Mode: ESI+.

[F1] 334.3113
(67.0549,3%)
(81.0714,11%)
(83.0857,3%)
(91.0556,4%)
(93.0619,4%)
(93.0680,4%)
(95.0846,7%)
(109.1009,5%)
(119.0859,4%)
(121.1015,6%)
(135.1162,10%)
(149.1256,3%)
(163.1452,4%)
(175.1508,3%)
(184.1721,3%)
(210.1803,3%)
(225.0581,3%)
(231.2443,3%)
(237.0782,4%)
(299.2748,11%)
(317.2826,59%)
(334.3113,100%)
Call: Tentative composition C22H40NO+. This scan alone may not settle the call. Retention time: 202 s.
Structure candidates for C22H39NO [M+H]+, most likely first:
CC(C)C1CCC2C3CCC4(N)CC(O)CCC4(C)C3CCC12C, p=8%
CNC(C)C1CCC2C3CCC4CC(O)CCC4(C)C3CCC12C, p=3%
none of these, p=89%
Fragment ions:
334.3113 C22H40NO+ precursor
317.2826 C22H37O+ (NH3 lost)
299.2748 C22H35+ (H2O + NH3 lost)
135.1162 C10H15+
121.1015 C9H13+
119.0859 C9H11+
109.1009 C8H13+
83.0857 C6H11+
67.0549 C5H7+

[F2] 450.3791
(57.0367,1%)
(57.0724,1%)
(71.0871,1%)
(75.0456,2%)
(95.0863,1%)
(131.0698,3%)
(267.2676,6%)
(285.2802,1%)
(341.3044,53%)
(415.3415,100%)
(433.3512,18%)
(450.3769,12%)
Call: [M+NH4]+ of C24H48O6; a weak lead is 3-(2,3-Dihydroxypropoxy)-2-hydroxypropyl stearate, CCCCCCCCCCCCCCCCCC(=O)OCC(O)COCC(O)CO or something close to it. Likely class: Glycerolipids. Retention time: 202 s.
Structure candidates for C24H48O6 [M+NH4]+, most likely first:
3-(2,3-Dihydroxypropoxy)-2-hydroxypropyl stearate, CCCCCCCCCCCCCCCCCC(=O)OCC(O)COCC(O)CO, p=65%
CC(C)CCCCCCCCCCCCCCC(=O)OCC(O)COCC(O)CO, p=9%
CCCCCCCCCCCCCCCCCC(=O)OC(CO)COCC(O)CO, p=4%
[2-(2,3-dihydroxypropoxy)-3-hydroxypropyl] octadecanoate, CCCCCCCCCCCCCCCCCC(=O)OCC(CO)OCC(O)CO, p=4%
none of these, p=18%
Fragment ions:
450.3769 C24H52NO6+ precursor
433.3512 C24H49O6+ (NH3 lost)
415.3415 C24H47O5+ (H2O + NH3 lost)
341.3044 C21H41O3+

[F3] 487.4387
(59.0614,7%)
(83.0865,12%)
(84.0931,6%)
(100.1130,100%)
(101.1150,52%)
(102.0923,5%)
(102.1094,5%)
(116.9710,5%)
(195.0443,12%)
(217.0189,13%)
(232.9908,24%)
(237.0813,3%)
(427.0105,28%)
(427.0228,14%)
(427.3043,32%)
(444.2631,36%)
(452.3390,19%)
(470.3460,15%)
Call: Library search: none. No confident formula. Low-mass fragments fit 100.1130 C6H14N+, 83.0865 C6H11+, 59.0614 C2H7N2+. Retention time: 189 s.

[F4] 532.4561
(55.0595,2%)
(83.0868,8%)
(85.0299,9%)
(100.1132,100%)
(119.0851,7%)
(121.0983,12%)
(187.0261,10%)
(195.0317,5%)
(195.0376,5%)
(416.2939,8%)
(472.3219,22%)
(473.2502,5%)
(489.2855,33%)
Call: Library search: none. No confident formula. Low-mass fragments fit 100.1132 C6H14N+, 83.0868 C6H11+. Retention time: 205 s.

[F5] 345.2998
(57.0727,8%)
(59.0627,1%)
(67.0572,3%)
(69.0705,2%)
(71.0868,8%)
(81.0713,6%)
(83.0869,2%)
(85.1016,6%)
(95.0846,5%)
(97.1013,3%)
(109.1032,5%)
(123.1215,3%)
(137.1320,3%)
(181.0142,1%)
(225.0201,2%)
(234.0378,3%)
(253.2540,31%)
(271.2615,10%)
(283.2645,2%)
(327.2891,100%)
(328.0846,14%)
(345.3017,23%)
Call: Tentatively the lipid MG 17:0 (C20H40O4, [M+H]+). Retention time: 193 s.
Fragment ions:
345.3017 C20H41O4+ precursor
327.2891 C20H39O3+ (H2O lost)
253.2540 C17H33O+ (C3H8O3 lost)
95.0846 C7H11+
85.1016 C6H13+
71.0868 C5H11+

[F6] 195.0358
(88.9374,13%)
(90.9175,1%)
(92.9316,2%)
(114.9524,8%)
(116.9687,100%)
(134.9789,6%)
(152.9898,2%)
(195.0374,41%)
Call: Reads as inorganic or metal-containing ion. Retention time: 196 s.

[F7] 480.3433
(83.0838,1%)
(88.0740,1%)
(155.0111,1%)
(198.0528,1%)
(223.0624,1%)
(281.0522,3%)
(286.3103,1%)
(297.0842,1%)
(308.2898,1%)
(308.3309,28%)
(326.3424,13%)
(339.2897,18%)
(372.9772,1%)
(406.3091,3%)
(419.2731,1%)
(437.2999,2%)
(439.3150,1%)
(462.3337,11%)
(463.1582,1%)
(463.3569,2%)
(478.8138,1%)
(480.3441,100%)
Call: Tentatively the lipid LPC O-16:1 (C24H50NO6P, [M+H]+). Retention time: 207 s.
Fragment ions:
480.3441 C24H51NO6P+ precursor
462.3337 C24H49NO5P+ (H2O lost)
406.3091 C21H45NO4P+ (C3H6O2 lost)
339.2897 C21H39O3+
326.3424 C21H44NO+
308.3309 C21H42N+

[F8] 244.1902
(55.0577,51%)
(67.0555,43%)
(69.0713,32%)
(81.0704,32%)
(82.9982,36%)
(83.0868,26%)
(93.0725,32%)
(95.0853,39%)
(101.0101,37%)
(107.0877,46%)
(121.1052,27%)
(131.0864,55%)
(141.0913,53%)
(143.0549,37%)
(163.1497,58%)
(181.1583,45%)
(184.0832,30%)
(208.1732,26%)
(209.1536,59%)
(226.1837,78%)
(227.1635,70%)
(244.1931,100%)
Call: Composition C13H26NO3+; not identified further. Retention time: 183 s.

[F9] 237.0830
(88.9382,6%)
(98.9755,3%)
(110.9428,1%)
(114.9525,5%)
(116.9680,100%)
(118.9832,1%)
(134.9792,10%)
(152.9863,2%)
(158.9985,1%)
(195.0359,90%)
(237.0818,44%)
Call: Reads as calcium adduct ion (CaC8H21O3S+). Retention time: 204 s.

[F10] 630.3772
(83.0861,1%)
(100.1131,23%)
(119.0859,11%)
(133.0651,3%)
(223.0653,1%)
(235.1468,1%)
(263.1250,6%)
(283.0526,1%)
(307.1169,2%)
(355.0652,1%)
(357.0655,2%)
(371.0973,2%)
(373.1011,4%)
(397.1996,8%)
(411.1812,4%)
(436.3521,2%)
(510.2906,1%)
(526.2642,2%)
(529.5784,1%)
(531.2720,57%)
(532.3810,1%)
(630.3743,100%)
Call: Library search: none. No confident formula. Low-mass fragments fit 119.0859 C9H11+, 100.1131 C6H14N+. Retention time: 177 s.

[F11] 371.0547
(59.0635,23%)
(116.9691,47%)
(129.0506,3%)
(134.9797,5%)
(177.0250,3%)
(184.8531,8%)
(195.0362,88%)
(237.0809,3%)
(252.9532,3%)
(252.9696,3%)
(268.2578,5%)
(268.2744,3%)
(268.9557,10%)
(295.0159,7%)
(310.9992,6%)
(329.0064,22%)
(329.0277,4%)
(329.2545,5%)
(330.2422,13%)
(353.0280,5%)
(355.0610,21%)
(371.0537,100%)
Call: Reads as metal adduct ion. This scan alone may not settle the call. Retention time: 194 s.

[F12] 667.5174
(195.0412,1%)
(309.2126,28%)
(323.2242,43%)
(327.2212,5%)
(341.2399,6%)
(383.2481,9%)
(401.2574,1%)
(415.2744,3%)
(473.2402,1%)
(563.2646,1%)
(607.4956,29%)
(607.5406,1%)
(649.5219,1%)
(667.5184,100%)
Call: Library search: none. Ranked ion formulas (unconfirmed): C36H77O6P2+, score 0.27. Precursor loses C2H4O2 to 607.4956. Retention time: 197 s.

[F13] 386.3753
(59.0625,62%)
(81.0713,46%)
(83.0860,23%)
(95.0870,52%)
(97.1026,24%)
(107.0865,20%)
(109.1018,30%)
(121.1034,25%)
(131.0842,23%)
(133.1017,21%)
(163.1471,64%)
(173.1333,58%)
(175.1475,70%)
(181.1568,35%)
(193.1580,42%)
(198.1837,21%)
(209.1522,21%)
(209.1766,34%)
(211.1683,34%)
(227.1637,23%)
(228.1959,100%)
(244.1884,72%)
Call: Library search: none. No confident formula. Low-mass fragments fit 173.1333 C13H17+, 133.1017 C10H13+, 109.1018 C8H13+, 107.0865 C8H11+, 83.0860 C6H11+. Retention time: 202 s.

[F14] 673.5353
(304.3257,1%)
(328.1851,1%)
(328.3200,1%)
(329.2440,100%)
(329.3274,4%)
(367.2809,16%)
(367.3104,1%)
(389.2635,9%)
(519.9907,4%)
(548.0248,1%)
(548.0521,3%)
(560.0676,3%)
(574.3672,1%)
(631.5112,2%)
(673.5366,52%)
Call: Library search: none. Ranked ion formulas (unconfirmed): C37H73N2O8+, score 0.12. Retention time: 197 s.

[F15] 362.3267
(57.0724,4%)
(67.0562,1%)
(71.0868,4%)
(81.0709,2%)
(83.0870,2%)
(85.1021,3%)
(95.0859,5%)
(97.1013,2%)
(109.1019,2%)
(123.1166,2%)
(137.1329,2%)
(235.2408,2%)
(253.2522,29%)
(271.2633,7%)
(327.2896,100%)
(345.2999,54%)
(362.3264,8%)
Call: Probably MG 17:0, C20H40O4, as [M+NH4]+. Retention time: 194 s.
Fragment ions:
362.3264 C20H44NO4+ precursor
345.2999 C20H41O4+ (NH3 lost)
327.2896 C20H39O3+ (H2O + NH3 lost)
271.2633 C17H35O2+ (C3H9NO2 lost)
253.2522 C17H33O+
95.0859 C7H11+
71.0868 C5H11+

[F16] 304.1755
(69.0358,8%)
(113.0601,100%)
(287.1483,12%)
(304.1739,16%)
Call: [M+NH4]+ of C14H22O6; a weak lead is C=C(C)C(=O)OCCOCCOCCOC(=O)C(=C)C or something close to it. Likely class: Carboxylic acids and derivatives. Retention time: 202 s.
Structure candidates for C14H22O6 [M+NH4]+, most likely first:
C=C(C)C(=O)OCCOCCOCCOC(=O)C(=C)C, p=47%
none of these, p=53%
Fragment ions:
304.1739 C14H26NO6+ precursor
287.1483 C14H23O6+ (NH3 lost)
113.0601 C6H9O2+

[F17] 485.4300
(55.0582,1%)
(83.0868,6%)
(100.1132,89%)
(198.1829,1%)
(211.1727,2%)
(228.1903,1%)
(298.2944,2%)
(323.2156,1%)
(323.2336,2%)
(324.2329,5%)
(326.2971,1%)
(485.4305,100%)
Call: Tentative composition C28H57N2O4+. Retention time: 199 s.
Fragment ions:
485.4305 C28H57N2O4+ precursor
100.1132 C6H14N+
83.0868 C6H11+

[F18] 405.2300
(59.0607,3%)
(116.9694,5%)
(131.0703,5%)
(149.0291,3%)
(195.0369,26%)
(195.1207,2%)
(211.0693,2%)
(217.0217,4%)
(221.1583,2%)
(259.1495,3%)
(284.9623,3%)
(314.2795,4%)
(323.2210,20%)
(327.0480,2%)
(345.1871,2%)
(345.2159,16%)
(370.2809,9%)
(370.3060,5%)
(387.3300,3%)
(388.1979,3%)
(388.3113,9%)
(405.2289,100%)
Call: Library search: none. No confident formula. Low-mass fragments fit 59.0607 C2H7N2+. Retention time: 194 s.

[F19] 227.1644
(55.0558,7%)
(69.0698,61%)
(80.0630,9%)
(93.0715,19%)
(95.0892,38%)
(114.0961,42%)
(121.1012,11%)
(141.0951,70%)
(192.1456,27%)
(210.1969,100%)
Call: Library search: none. No confident formula. Low-mass fragments fit 121.1012 C9H13+, 69.0698 C5H9+. Retention time: 204 s.

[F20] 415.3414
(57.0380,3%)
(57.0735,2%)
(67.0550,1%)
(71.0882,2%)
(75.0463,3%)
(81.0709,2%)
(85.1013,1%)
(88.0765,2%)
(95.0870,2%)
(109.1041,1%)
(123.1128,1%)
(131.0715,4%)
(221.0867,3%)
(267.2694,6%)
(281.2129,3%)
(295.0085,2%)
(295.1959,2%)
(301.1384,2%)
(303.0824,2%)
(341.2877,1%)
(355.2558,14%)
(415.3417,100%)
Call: Tentative composition C24H47O5+. This scan alone may not settle the call. Retention time: 207 s.

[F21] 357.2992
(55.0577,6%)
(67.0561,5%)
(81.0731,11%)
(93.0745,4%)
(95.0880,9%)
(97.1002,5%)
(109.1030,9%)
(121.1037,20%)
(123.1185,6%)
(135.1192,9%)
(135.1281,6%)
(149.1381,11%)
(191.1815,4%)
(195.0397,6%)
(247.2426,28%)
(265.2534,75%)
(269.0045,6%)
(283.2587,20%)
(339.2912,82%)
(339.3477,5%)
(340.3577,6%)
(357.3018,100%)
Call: Ion C21H41O4+, likely [M+H]+ of C21H40O4; structure open. Likely class: Glycerolipids. This scan alone may not settle the call. Retention time: 191 s.
Fragment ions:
357.3018 C21H41O4+ precursor
339.2912 C21H39O3+ (H2O lost)
265.2534 C18H33O+ (C3H8O3 lost)
247.2426 C18H31+

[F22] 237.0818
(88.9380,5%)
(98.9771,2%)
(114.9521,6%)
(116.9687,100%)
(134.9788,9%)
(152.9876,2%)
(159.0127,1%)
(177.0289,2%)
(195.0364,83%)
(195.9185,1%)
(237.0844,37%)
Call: Reads as calcium adduct ion (CaC8H21O3S+). Retention time: 178 s.

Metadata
Source: Mus musculus
Strain: BKS (C57BLKS/J)
Method: QTOF positive mode
Genotype: db/+ heterozygote
Treatment: high-fat diet (54% kcal lard)
Time: 36 weeks of age
Material: sciatic nerve
Study: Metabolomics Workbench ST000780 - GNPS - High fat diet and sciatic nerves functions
